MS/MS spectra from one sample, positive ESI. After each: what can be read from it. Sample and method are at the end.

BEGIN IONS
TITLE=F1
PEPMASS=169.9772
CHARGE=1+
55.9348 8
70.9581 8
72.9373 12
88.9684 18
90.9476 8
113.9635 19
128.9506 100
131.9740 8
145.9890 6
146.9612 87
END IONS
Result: Reads as inorganic or metal-containing ion. Estimated probability 0.80. tR 19 s.

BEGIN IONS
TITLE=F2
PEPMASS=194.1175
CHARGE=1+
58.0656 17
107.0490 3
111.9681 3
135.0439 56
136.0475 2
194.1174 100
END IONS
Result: Ion C11H16NO2+, likely [M]+ of C11H16NO2; structure open. Estimated probability 0.88. tR 35 s.
Peak assignments: 58.0656 C3H8N+; 107.0490 C7H7O+ (loss of C4H9NO); 135.0439 C8H7O2+ (loss of C3H9N); 194.1174 C11H16NO2+ (precursor)
Candidates for C11H16NO2 [M]+, with the chance of each: 0.57 (4-carboxyphenyl)methyl-trimethylazanium, C[N+](C)(C)Cc1ccc(C(=O)O)cc1; 0.06 (3-carboxyphenyl)methyl-trimethylazanium, C[N+](C)(C)Cc1cccc(C(=O)O)c1; 0.37 not listed

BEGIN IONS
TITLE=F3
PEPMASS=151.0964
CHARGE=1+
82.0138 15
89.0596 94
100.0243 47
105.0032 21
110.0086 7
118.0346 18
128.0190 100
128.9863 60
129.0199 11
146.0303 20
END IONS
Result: The ion is C6H15O4+. Some main peaks are unassigned, so the spectrum may be mixed. tR 32 s.

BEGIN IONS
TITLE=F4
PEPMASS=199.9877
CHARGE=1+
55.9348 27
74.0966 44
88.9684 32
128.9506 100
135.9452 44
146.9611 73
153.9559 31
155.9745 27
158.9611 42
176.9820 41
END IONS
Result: Reads as inorganic or metal-containing ion. Estimated probability 0.80. tR 36 s.

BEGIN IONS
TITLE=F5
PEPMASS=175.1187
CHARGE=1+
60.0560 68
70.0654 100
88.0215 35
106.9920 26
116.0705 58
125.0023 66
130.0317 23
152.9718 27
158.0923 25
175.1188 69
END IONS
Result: [M+H]+ of C6H14N4O2; best candidate, uncertain: Arginine, NC(N)=NCCCC(N)C(=O)O. Estimated probability 0.62. tR 17 s.
Peak assignments: 70.0654 C4H8N+; 116.0705 C5H10NO2+ (loss of CH5N3); 158.0923 C6H12N3O2+ (loss of NH3); 175.1188 C6H15N4O2+ (precursor)
Candidates for C6H14N4O2 [M+H]+, with the chance of each: 0.62 Arginine, NC(N)=NCCCC(N)C(=O)O; 0.38 not listed

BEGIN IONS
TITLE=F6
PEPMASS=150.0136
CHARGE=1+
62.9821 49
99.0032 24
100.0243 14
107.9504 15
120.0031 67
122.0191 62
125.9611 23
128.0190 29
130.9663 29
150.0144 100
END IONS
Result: Neutral losses: CO to 122.0191, CH2O to 120.0031. No formula scored well. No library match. tR 18 s.

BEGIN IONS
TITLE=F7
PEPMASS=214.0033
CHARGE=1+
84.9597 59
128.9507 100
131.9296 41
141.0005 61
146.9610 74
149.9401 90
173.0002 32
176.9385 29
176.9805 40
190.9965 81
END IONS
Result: Reads as inorganic or metal-containing ion. Estimated probability 0.80. tR 22 s.

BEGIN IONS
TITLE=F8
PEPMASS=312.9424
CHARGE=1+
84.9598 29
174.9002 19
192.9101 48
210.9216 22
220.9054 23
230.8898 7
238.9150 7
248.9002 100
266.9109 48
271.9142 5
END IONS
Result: Reads as inorganic or metal-containing ion. Estimated probability 0.80. tR 39 s.

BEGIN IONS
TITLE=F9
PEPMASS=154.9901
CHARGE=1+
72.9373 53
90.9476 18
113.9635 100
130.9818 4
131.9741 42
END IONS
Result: Reads as inorganic or metal-containing ion. Estimated probability 0.80. tR 34 s.

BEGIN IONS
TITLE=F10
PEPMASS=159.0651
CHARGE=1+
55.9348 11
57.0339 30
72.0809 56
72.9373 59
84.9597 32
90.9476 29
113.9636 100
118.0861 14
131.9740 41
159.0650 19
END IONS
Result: Ion formula probably C7H11O4+. The call may need more than this one scan. Some main peaks are unassigned, so the spectrum may be mixed. tR 19 s.

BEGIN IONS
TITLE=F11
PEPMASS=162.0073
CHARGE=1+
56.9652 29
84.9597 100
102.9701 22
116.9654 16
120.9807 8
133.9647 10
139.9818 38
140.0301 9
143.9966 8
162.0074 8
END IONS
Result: Reads as inorganic or metal-containing ion. Estimated probability 0.80. tR 16 s.

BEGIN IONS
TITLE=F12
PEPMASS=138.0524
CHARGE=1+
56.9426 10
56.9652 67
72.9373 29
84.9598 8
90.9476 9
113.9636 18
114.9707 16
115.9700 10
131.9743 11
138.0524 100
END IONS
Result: Reads as inorganic or metal-containing ion. Estimated probability 0.80. tR 17 s.

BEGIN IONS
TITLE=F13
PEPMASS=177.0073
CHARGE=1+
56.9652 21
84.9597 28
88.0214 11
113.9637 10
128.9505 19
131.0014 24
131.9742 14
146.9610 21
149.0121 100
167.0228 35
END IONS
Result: Reads as metal adduct ion. Estimated probability 0.97. tR 22 s.

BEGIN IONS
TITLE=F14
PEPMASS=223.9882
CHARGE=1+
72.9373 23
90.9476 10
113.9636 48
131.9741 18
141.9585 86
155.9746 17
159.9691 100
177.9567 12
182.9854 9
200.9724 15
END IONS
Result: Reads as inorganic or metal-containing ion. Estimated probability 0.80. tR 37 s.

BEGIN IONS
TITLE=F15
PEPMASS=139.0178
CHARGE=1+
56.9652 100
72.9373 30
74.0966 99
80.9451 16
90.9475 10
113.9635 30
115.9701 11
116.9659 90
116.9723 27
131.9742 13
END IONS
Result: Reads as inorganic or metal-containing ion. Estimated probability 0.80. tR 37 s.

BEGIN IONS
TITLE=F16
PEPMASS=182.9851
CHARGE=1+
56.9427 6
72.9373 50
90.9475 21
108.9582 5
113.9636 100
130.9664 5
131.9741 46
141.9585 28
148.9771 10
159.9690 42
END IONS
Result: Reads as inorganic or metal-containing ion. Estimated probability 0.80. tR 34 s.

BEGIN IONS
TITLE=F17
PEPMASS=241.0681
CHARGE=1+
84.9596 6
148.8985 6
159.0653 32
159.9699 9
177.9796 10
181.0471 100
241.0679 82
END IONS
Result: [M+Na]+ of C9H14O6; best candidate, uncertain: triacetin, CC(=O)OCC(COC(C)=O)OC(C)=O. Estimated probability 0.61. tR 36 s.
Peak assignments: 159.0653 C7H11O4+ (loss of C2H3NaO2); 181.0471 C7H10NaO4+ (loss of C2H4O2); 241.0679 C9H14NaO6+ (precursor)
Candidates for C9H14O6 [M+Na]+, with the chance of each: 0.61 triacetin, CC(=O)OCC(COC(C)=O)OC(C)=O; 0.08 dimethyl 3-acetyloxypentanedioate, COC(=O)CC(CC(=O)OC)OC(C)=O; 0.31 not listed

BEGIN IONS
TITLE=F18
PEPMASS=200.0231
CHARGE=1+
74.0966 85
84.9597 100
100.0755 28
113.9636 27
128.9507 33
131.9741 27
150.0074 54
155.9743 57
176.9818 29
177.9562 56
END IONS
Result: Reads as inorganic or metal-containing ion. Estimated probability 0.80. tR 20 s.

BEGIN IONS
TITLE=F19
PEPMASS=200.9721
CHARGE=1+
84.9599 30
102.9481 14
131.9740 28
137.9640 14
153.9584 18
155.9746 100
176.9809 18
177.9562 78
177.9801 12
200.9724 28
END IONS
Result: Reads as inorganic or metal-containing ion. Estimated probability 0.80. tR 24 s.

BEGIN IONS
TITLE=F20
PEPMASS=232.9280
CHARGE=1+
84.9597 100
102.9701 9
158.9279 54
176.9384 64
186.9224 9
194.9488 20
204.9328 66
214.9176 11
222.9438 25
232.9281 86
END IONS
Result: Reads as inorganic or metal-containing ion. Estimated probability 0.80. tR 42 s.

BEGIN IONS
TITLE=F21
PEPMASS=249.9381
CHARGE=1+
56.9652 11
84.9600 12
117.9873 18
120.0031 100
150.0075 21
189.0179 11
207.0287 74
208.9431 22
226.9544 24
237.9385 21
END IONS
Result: Reads as inorganic or metal-containing ion. Estimated probability 0.80. tR 16 s.

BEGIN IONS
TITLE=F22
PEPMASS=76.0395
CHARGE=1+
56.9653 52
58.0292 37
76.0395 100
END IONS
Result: The ion is C2H6NO2+. tR 43 s.

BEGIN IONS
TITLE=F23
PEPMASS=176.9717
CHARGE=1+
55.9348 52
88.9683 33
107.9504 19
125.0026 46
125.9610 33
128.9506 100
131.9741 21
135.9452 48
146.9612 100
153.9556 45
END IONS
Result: Reads as inorganic or metal-containing ion. Estimated probability 0.80. tR 35 s.

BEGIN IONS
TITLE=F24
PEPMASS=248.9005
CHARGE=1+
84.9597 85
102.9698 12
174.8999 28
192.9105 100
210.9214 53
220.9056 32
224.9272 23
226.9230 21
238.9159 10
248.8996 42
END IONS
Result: Reads as inorganic or metal-containing ion. Estimated probability 0.80. tR 43 s.

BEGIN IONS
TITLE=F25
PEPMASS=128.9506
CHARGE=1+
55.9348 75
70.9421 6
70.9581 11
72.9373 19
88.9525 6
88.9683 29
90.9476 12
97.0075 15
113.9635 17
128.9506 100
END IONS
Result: Reads as inorganic or metal-containing ion. Estimated probability 0.80. tR 19 s.

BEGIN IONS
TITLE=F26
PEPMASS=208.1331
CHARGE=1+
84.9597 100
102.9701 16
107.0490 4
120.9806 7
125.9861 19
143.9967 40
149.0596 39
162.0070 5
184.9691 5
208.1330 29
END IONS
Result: Ion formula probably C12H18NO2+. Some main peaks are unassigned, so the spectrum may be mixed. tR 20 s.

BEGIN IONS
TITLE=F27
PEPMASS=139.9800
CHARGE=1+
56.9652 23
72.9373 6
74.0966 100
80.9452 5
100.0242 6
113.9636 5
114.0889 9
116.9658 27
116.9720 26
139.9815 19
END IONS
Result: Reads as inorganic or metal-containing ion. Estimated probability 0.80. tR 30 s.

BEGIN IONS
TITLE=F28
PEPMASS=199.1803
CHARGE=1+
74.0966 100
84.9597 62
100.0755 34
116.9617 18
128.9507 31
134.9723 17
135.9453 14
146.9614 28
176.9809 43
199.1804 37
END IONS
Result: The ion is C11H23N2O+. This scan alone may not settle the call. Some main peaks are unassigned, so the spectrum may be mixed. tR 23 s.

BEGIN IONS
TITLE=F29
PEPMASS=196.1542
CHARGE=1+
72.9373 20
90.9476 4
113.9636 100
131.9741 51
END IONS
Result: Reads as inorganic or metal-containing ion. Estimated probability 0.80. tR 33 s.

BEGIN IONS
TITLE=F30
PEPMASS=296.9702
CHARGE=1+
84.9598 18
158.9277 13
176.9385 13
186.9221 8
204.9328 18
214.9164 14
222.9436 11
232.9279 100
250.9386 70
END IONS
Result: Reads as inorganic or metal-containing ion. Estimated probability 0.80. tR 39 s.

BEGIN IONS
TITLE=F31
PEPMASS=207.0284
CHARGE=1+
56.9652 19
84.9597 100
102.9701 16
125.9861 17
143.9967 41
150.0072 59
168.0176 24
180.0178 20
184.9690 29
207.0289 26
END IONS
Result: Neutral losses: HCN to 180.0178. No formula scored well. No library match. tR 18 s.

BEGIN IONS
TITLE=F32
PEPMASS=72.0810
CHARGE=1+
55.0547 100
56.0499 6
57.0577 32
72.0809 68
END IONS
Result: The ion is C4H10N+. Estimated probability 1.00. tR 18 s.
Peak assignments: 55.0547 C4H7+ (loss of NH3); 56.0499 C3H6N+ (loss of CH4); 72.0809 C4H10N+ (precursor)

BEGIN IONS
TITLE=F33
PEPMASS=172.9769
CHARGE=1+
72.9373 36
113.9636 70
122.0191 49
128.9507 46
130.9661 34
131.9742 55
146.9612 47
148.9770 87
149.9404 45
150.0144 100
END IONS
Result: Reads as inorganic or metal-containing ion. Estimated probability 0.80. tR 21 s.

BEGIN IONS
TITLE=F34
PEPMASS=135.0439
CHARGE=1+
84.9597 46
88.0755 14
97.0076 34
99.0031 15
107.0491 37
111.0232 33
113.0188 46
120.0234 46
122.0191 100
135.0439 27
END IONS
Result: Ion formula probably C8H7O2+. This scan alone may not settle the call. Some main peaks are unassigned, so the spectrum may be mixed. tR 19 s.

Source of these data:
Source given for the study: food fermentation metagenome
Mass spectrometer: Q Exactive
Preparation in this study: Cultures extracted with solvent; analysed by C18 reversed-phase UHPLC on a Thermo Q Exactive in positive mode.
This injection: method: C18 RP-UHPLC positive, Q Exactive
Study: cheese cultures - Jan 2018
